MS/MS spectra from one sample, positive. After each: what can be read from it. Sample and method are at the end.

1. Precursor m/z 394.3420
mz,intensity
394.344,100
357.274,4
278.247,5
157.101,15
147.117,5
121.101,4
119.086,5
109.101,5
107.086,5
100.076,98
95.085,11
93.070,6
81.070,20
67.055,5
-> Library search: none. Tentative formulas, best first: C23H44N3O2+ (86% of fragment height). The first would be C23H43N3O2 as [M+H]+. Assuming C23H44N3O2+: fragments: 278.247 C18H32NO+, 157.101 C12H13+, 147.117 C11H15+, 121.101 C9H13+, 119.086 C9H11+, 109.101 C8H13+, 107.086 C8H11+, 100.076 C5H10NO+, 95.085 C7H11+, 93.070 C7H9+, 81.070 C6H9+, 67.055 C5H7+. Observed at 4.9 min.

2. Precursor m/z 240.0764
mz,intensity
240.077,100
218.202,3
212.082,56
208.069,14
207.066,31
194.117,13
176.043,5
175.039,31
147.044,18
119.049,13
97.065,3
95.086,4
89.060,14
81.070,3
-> Ion formula probably C13H10N3O2+. A better scan would help confirm this. Observed at 3.9 min.

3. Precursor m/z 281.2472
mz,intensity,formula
263.238,22,C18H31O+ loss of H2O
245.226,39,C18H29+ loss of 2 H2O
109.101,45,C8H13+ loss of C10H20O2
107.085,22,C8H11+ loss of C10H22O2
97.101,80,C7H13+ loss of C11H20O2
95.086,44,C7H11+ loss of C11H22O2
90.977,100,
83.086,78,C6H11+ loss of C12H22O2
81.070,46,C6H9+
72.045,52,
69.070,71,C5H9+
67.055,18,C5H7+
57.070,20,C4H9+
55.055,50,C4H7+
-> The ion is C18H33O2+. Class: Fatty Acyls. Estimated probability 1.00. Observed at 7.9 min.

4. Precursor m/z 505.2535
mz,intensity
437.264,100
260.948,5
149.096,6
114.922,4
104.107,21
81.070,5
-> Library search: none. Tentative formulas, best first: C26H37N2O8+ (82% of fragment height). Small ions: 149.096 C10H13O+, 104.107 C5H14NO+. Often a marker: 104.107 (choline); isomers are possible. Observed at 5.8 min.

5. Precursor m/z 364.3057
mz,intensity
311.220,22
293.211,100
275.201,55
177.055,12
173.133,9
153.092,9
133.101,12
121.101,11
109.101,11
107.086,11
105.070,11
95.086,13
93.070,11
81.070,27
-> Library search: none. No confident formula. Small ions: 153.092 C9H13O2+, 133.101 C10H13+, 121.101 C9H13+, 109.101 C8H13+, 107.086 C8H11+, 105.070 C8H9+, 95.086 C7H11+, 93.070 C7H9+, 81.070 C6H9+. Observed at 4.3 min.

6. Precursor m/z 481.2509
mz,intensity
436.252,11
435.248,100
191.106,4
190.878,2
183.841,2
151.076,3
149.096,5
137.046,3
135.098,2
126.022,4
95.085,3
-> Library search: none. Tentative formulas, best first: C19H37N4O10+ (84% of fragment height). Precursor loses CH2O2 to 435.248. Observed at 5.4 min.

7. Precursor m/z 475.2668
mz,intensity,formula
475.270,100,C25H40NaO7+ precursor
433.282,9,
202.123,25,
161.132,10,C12H17+
149.133,11,C11H17+
135.117,7,C10H15+
133.101,8,C10H13+
119.086,8,C9H11+
114.067,8,
109.101,7,C8H13+
107.085,20,C8H11+
95.085,23,C7H11+
93.070,7,C7H9+
81.070,19,C6H9+
-> Ion formula probably C25H40NaO7+. Another ion of the same compound would help confirm this. Estimated probability 0.50. Observed at 4.7 min.

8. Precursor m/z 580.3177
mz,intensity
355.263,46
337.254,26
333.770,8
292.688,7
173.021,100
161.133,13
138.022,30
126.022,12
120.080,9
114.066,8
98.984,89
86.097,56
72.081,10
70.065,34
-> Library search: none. No confident formula. Small ions: 161.133 C12H17+, 120.080 C8H10N+, 114.066 C4H8N3O+, 86.097 C5H12N+, 72.081 C4H10N+, 70.065 C4H8N+. Often a marker: 86.097 (leucine or isoleucine immonium), 70.065 (proline immonium); isomers are possible. Observed at 4.1 min.

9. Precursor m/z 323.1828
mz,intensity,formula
323.183,100,C16H28NaO5+ precursor
305.248,2,
149.132,3,C11H17+ loss of C5H11NaO5
147.116,3,C11H15+ loss of C5H13NaO5
135.117,3,C10H15+ loss of C6H13NaO5
123.117,3,C9H15+
121.101,3,C9H13+
111.081,5,C7H11O+
109.101,10,C8H13+
107.086,3,C8H11+
95.086,11,C7H11+
93.070,7,C7H9+
83.086,3,C6H11+
81.070,6,C6H9+
-> Likely formula C16H28O5 ([M+Na]+, ion C16H28NaO5+). Another ion of the same compound would help confirm this. Estimated probability 0.88. Observed at 4.6 min.

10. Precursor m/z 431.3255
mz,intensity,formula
226.951,10,
158.964,19,
147.112,6,C6H15N2O2+
135.081,33,C9H11O+
130.086,11,C6H12NO2+
119.085,73,C9H11+
109.101,6,C8H13+
107.085,10,C8H11+
105.070,9,C8H9+
95.086,8,C7H11+
93.070,7,C7H9+
90.977,36,
84.081,100,C5H10N+
69.034,5,C4H5O+
-> Probably FA 20:5 amide of lysine, C26H42N2O3, as [M+H]+. Estimated probability 0.78. Observed at 5.7 min.

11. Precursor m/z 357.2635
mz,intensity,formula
321.245,57,
303.232,46,C20H31O2+ loss of 3 H2O
147.117,31,C11H15+
135.117,50,C10H15+
123.117,55,C9H15+
119.086,34,C9H11+
111.081,34,C7H11O+
109.101,51,C8H13+
109.065,36,C7H9O+
107.086,39,C8H11+
95.086,85,C7H11+
95.049,100,C6H7O+
93.070,50,C7H9+
81.070,87,C6H9+
-> Likely formula C20H36O5 ([M+H]+, ion C20H37O5+). Estimated probability 0.79. Observed at 4.2 min.

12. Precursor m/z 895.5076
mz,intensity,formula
570.117,4,
437.265,15,
339.976,5,
289.091,18,C12H17O8+
229.071,36,C10H13O6+
187.061,5,C8H11O5+
169.050,61,C8H9O4+
166.109,5,
127.039,100,C6H7O3+
109.029,74,C6H5O2+
103.039,30,C4H7O3+
95.086,5,C7H11+
81.034,18,C5H5O+
72.975,5,
-> Likely formula C47H74O16 ([M+H]+, ion C47H75O16+). Estimated probability 0.85. Observed at 5.9 min.

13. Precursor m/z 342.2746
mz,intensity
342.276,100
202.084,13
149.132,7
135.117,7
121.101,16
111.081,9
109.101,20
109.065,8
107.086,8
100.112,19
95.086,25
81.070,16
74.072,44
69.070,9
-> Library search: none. Tentative formulas, best first: C18H36N3O3+ (95% of fragment height). Small ions: 149.132 C11H17+, 135.117 C10H15+, 121.101 C9H13+, 111.081 C7H11O+, 109.101 C8H13+, 109.065 C7H9O+, 107.086 C8H11+, 100.112 C6H14N+, 95.086 C7H11+, 81.070 C6H9+, 74.072 C2H8N3+, 69.070 C5H9+. Observed at 4.4 min.

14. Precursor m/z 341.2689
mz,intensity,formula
267.195,25,C16H27O3+ loss of C4H10O
145.102,18,C11H13+ loss of C9H24O4
123.117,20,C9H15+
121.101,28,C9H13+
119.086,22,C9H11+
111.080,42,C7H11O+
109.101,27,C8H13+
109.065,31,C7H9O+
107.086,21,C8H11+
95.086,35,C7H11+
93.070,29,C7H9+
81.070,54,C6H9+
74.072,100,
69.070,22,C5H9+
-> Likely formula C20H36O4 ([M+H]+, ion C20H37O4+). Estimated probability 0.82. Observed at 4.1 min.

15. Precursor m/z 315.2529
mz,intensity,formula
279.231,28,C18H31O2+ loss of 2 H2O
261.221,33,C18H29O+ loss of 3 H2O
161.133,27,C12H17+ loss of C6H18O4
149.060,67,
147.117,15,C11H15+ loss of C7H20O4
133.101,36,C10H13+ loss of C8H22O4
123.117,27,C9H15+ loss of C9H20O4
121.101,32,C9H13+ loss of C9H22O4
109.101,55,C8H13+
107.086,15,C8H11+
95.086,100,C7H11+
81.070,95,C6H9+
69.070,29,C5H9+
67.055,60,C5H7+
-> A weak lead: FA 18:1;O2, C18H34O4, [M+H]+. Estimated probability 0.52. Observed at 4.9 min.

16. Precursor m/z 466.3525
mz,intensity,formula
414.313,15,C27H42O3+•
413.304,100,C27H41O3+ loss of 2 H2O + NH3
395.295,44,C27H39O2+ loss of H9NO3
187.150,6,
161.132,7,C12H17+
145.101,9,C11H13+
135.117,9,C10H15+
123.044,9,C7H7O2+
109.101,6,C8H13+
107.086,9,C8H11+
95.086,7,C7H11+
85.029,10,C4H5O2+
81.070,11,C6H9+
79.054,7,C6H7+
-> Likely formula C27H44O5 ([M+NH4]+, ion C27H48NO5+). Class: Steroids and steroid derivatives. Estimated probability 0.87. Observed at 4.9 min.
Ranked candidates for C27H44O5 [M+NH4]+: 7beta,12alpha-Dihydroxy-3-oxo-5beta-cholestan-26-oic acid, CC(CCCC(C)C1CCC2C3C(O)CC4CC(=O)CCC4(C)C3CC(O)C12C)C(=O)O: 13% | other: 87%
